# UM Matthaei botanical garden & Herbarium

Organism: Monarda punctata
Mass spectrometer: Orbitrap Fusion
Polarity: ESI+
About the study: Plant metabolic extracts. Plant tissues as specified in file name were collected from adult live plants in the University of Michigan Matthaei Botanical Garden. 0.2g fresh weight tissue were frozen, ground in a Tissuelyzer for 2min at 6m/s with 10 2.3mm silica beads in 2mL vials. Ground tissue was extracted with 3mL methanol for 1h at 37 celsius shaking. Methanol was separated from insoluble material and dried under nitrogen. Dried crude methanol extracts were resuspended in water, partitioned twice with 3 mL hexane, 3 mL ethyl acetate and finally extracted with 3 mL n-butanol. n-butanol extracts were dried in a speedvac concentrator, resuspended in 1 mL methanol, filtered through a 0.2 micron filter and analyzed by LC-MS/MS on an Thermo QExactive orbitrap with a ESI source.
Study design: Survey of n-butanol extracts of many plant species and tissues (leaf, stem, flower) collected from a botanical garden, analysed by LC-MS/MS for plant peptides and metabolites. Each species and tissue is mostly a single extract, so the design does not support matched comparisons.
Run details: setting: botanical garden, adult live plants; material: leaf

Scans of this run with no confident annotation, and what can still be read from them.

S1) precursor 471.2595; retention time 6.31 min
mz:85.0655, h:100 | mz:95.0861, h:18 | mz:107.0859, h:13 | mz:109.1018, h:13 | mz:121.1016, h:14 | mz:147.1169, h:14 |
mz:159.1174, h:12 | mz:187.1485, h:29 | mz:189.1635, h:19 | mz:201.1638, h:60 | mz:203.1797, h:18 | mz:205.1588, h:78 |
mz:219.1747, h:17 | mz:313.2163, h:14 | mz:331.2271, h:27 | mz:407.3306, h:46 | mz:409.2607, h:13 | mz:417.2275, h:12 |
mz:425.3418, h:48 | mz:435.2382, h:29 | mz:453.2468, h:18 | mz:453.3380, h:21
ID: Ion formula probably C24H39O9+. Estimated probability 0.79.
Peaks: 435.2382: C24H35O7+ loss of 2 H2O; 417.2275: C24H33O6+ loss of 3 H2O; 409.2607: C23H37O6+ loss of CH2O3; 331.2271: C21H31O3+; 313.2163: C21H29O2+; 219.1747: C15H23O+; 205.1588: C14H21O+; 203.1797: C15H23+; 201.1638: C15H21+; 189.1635: C14H21+; 187.1485: C14H19+; 159.1174: C12H15+; 147.1169: C11H15+; 121.1016: C9H13+; 109.1018: C8H13+; 107.0859: C8H11+; 95.0861: C7H11+; 85.0655: C5H9O+

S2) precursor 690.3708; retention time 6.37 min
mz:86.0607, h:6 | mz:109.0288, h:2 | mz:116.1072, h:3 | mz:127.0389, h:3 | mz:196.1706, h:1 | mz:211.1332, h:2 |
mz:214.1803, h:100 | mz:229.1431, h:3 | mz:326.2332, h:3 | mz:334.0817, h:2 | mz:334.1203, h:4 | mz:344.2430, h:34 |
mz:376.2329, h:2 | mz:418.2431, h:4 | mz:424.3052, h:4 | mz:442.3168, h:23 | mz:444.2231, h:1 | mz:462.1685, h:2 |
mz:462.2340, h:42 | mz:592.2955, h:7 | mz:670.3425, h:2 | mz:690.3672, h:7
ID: Ion formula probably C33H56NO14+. A better scan would help confirm this. Estimated probability 0.85.
Peaks: 690.3672: C33H56NO14+ (precursor); 592.2955: C27H46NO13+ loss of C6H10O; 462.2340: C21H36NO10+; 442.3168: C24H44NO6+; 418.2431: C20H36NO8+; 344.2430: C18H34NO5+; 214.1803: C12H24NO2+

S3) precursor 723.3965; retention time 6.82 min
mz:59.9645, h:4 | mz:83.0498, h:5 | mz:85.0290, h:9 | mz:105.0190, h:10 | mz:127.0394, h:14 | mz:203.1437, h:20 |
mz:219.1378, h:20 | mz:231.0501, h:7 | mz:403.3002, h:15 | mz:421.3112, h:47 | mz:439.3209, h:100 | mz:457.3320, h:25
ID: Ion C38H59O13+, likely [M+H]+ of C38H58O13; structure open. Estimated probability 0.73.
Peaks: 457.3320: C29H45O4+; 439.3209: C29H43O3+; 421.3112: C29H41O2+; 403.3002: C29H39O+; 231.0501: C9H11O7+; 219.1378: C14H19O2+; 203.1437: C14H19O+; 127.0394: C6H7O3+; 105.0190: C3H5O4+; 85.0290: C4H5O2+; 83.0498: C5H7O+

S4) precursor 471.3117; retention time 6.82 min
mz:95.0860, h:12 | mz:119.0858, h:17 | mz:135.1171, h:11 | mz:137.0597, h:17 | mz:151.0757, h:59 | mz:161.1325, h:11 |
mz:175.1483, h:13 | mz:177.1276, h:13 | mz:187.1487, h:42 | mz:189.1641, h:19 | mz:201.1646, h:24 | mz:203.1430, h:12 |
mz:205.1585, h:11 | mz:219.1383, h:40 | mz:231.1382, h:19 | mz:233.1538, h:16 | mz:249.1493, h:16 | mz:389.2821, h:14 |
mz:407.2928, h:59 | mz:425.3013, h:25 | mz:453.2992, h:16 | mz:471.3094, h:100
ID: Ion C29H43O5+, likely [M+H]+ of C29H42O5; structure open. Estimated probability 0.71.
Peaks: 471.3094: C29H43O5+ (precursor); 453.2992: C29H41O4+ loss of H2O; 249.1493: C15H21O3+; 233.1538: C15H21O2+; 231.1382: C15H19O2+; 219.1383: C14H19O2+; 205.1585: C14H21O+; 203.1430: C14H19O+; 201.1646: C15H21+; 189.1641: C14H21+; 187.1487: C14H19+; 177.1276: C12H17O+; 175.1483: C13H19+; 161.1325: C12H17+; 151.0757: C9H11O2+; 137.0597: C8H9O2+; 135.1171: C10H15+; 119.0858: C9H11+; 95.0860: C7H11+

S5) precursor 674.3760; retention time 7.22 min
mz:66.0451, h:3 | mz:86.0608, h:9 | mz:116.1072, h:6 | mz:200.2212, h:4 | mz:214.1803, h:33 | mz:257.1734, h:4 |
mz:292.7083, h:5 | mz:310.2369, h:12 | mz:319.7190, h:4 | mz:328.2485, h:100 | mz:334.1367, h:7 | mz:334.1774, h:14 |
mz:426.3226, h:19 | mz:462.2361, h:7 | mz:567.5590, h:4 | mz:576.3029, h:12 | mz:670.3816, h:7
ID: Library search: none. Candidate ion formulas, none certain: C33H56NO13+ (74% of fragment height). By mass alone: 116.1072 C6H14NO+, 86.0608 C4H8NO+.

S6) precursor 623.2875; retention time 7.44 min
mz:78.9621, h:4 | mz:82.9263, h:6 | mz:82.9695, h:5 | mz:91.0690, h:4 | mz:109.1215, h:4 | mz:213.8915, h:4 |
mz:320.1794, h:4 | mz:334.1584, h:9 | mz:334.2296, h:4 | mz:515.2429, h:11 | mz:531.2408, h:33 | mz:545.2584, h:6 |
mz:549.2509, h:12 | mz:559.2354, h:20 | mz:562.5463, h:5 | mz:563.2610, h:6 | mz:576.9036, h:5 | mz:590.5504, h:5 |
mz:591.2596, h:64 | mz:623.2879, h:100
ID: Ion formula probably C36H39N4O6+. Class: Tetrapyrroles and derivatives. Estimated probability 0.82.
Ranked candidates for C36H38N4O6 [M+H]+: 0.26 C=Cc1c2[nH]c(c1C)C=C1NC(=C3c4[nH]c(c(C)c4C(=O)C3C(=O)OC)C=c3[nH]c(c(C=O)c3CC)=C2)C(CCC(=O)OC)C1C; 0.15 COC(=O)CCC1=C(C)C2=NC1=CC1=NC(=CC3=NC(=Cc4[nH]c(c(=C(C)O)c4C)=C2)C(C(C)=O)=C3C)C(C)=C1CCC(=O)OC; 0.09 C=Cc1c2[nH]c(c1C)C=C1NC(C3=C(C(=O)OC)C(=O)c4c3[nH]c(c4C)C=c3[nH]c(c(C=O)c3CC)=C2)C(CCC(=O)OC)C1C; 0.50 other
Peaks: 623.2879: C36H39N4O6+ (precursor); 591.2596: C35H35N4O5+ loss of CH4O; 559.2354: C34H31N4O4+ loss of C2H8O2; 549.2509: C33H33N4O4+ loss of C3H6O2; 531.2408: C33H31N4O3+ loss of C3H8O3; 515.2429: C32H35O6+; 334.1584: C25H20N+

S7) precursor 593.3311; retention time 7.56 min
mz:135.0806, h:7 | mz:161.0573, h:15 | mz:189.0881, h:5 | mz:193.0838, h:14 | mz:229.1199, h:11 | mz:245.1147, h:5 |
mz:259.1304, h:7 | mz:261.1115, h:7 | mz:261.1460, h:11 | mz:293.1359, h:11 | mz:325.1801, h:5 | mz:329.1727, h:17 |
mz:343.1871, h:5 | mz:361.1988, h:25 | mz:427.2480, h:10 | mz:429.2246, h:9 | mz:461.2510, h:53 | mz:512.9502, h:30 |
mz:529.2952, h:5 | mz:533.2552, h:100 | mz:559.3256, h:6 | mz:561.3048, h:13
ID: Ion C30H50NaO10+, likely [M+Na]+ of C30H50O10; structure open. Another ion of the same compound would help confirm this. Estimated probability 0.88.
Peaks: 561.3048: C29H46NaO9+ loss of CH4O; 461.2510: C24H38NaO7+; 429.2246: C23H34NaO6+; 427.2480: C24H36NaO5+; 361.1988: C19H30NaO5+; 329.1727: C18H26NaO4+; 325.1801: C21H25O3+; 293.1359: C14H22NaO5+; 261.1460: C14H22NaO3+; 259.1304: C14H20NaO3+; 245.1147: C13H18NaO3+; 229.1199: C13H18NaO2+; 193.0838: C9H14NaO3+; 189.0881: C10H14NaO2+; 161.0573: C8H10NaO2+; 135.0806: C9H11O+

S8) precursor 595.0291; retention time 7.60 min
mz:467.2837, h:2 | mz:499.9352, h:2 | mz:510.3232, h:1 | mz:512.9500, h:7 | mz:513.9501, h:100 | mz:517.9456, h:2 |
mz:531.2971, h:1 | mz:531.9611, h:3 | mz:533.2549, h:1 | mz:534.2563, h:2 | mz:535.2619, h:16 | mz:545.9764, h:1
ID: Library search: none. Candidate ion formulas, none certain: C15H20N2O21P+ (64% of fragment height).

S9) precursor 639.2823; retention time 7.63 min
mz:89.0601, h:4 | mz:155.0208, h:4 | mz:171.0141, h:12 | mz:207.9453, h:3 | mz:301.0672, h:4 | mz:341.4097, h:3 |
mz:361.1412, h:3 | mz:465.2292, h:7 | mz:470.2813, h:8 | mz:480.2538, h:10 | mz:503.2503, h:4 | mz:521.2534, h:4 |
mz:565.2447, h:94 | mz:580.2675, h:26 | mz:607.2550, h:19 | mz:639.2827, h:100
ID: Ion formula probably C36H39N4O7+. Estimated probability 0.61.
Peaks: 639.2827: C36H39N4O7+ (precursor); 607.2550: C35H35N4O6+ loss of CH4O; 580.2675: C34H36N4O5+•; 565.2447: C33H33N4O5+ loss of C3H6O2; 480.2538: C32H34NO3+; 470.2813: C30H36N3O2+; 155.0208: C4H3N4O3+

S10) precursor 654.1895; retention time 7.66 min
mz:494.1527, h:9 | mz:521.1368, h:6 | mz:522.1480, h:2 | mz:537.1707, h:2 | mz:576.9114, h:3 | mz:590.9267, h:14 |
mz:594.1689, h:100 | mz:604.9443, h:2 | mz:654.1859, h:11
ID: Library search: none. Candidate ion formulas, none certain: C25H36NO19+ (73% of fragment height). Losses from the precursor: C2H4O2 to 594.1689.

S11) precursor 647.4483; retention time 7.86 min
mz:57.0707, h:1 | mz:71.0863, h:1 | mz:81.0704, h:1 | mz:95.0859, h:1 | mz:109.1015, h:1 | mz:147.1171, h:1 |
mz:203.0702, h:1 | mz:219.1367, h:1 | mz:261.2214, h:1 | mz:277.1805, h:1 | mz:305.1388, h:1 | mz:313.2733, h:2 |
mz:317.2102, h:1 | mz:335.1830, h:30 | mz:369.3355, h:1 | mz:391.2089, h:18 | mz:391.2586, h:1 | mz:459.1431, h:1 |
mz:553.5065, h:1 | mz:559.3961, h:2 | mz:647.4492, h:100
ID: Ion C36H64NaO8+, likely [M+Na]+ of C36H64O8; structure open. Estimated probability 0.76.
Peaks: 647.4492: C36H64NaO8+ (precursor); 559.3961: C32H56NaO6+ loss of C4H8O2; 391.2089: C20H32NaO6+; 335.1830: C17H28NaO5+; 313.2733: C19H37O3+

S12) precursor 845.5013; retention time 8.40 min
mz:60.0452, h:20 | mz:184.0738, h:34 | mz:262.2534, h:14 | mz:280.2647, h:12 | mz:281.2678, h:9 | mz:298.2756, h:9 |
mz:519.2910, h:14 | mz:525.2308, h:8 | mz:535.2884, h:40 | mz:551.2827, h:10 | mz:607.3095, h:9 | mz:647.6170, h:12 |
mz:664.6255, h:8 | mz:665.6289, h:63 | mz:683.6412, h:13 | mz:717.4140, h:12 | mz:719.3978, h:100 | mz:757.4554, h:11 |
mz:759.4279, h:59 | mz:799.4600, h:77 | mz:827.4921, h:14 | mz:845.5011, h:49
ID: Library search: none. No confident formula. Losses from the precursor: H2O to 827.4921, C2H6O to 799.4600.
